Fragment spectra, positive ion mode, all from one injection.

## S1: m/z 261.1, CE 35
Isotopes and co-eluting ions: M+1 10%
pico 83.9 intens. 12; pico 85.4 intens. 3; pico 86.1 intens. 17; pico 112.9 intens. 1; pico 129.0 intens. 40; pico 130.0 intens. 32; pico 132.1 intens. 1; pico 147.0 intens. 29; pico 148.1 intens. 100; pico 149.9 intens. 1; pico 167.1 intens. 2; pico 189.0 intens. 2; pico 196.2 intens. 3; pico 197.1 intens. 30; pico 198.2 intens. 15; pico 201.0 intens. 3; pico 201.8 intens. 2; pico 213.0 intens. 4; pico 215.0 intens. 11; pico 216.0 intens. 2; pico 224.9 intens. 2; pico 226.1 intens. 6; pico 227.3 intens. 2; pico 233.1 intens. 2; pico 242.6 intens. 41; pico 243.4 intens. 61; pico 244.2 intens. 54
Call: Ion formula probably C11H21N2O5+. The call may need more than this one scan. RT = 18.8 min

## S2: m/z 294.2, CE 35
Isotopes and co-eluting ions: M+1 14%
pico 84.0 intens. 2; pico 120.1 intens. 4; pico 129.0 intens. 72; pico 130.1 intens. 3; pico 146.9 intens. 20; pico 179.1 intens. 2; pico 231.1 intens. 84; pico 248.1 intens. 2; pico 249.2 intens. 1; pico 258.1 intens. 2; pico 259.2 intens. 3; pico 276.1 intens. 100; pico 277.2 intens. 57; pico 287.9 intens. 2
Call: Ion formula probably C15H24N3O3+. The call may need more than this one scan. RT = 21.5 min

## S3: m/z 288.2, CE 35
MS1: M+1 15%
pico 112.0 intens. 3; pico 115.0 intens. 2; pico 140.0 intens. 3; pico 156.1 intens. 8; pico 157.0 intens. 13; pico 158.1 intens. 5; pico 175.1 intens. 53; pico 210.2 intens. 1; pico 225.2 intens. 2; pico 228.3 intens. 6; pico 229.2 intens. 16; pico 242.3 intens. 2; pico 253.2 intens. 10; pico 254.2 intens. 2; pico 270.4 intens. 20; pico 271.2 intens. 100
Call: Ion formula probably C12H26N5O3+. The call may need more than this one scan. RT = 18.8 min

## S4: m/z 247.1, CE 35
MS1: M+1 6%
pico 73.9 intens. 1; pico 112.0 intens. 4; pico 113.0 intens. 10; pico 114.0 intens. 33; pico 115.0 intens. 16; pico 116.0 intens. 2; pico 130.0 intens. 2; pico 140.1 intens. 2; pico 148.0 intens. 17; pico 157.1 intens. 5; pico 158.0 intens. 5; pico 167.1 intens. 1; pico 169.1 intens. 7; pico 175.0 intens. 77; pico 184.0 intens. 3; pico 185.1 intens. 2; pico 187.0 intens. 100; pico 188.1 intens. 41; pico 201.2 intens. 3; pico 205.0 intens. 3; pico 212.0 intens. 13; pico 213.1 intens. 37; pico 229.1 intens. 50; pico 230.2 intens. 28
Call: Ion formula probably C9H19N4O4+. The call may need more than this one scan. RT = 18.7 min

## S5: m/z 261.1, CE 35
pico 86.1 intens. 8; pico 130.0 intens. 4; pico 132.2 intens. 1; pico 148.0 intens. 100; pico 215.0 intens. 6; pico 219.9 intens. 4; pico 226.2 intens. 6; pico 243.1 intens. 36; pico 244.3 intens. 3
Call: Ion formula probably C11H21N2O5+. The call may need more than this one scan. RT = 20.4 min

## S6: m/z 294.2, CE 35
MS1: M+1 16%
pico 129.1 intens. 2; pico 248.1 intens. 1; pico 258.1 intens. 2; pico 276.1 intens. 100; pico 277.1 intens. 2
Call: Ion formula probably C12H24NO7+. The call may need more than this one scan. (p = 0.80). RT = 20.8 min

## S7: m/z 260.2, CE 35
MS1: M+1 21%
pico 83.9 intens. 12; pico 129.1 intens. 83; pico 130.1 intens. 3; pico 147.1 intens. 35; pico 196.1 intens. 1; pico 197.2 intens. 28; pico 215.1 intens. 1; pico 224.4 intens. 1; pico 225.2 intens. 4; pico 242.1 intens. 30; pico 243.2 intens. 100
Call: Ion formula probably C12H26N3O3+. The call may need more than this one scan. RT = 18.8 min

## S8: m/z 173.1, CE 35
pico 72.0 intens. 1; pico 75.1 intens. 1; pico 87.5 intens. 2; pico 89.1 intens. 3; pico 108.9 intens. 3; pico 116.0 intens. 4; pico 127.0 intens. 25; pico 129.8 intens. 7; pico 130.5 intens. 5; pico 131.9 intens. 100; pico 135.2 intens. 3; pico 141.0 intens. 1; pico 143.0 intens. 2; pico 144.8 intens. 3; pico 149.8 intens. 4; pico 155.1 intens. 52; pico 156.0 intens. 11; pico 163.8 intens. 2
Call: Ion formula probably C8H17N2O2+. The call may need more than this one scan. The spectrum may be mixed. RT = 20.8 min

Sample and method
Listed for the study as a whole: food metagenome, blank sample
Acquired on: LTQ-FT (Thermo Fisher Scientific)
Sample: organism: food metagenome; food: Cheese (Parmesan)
Study: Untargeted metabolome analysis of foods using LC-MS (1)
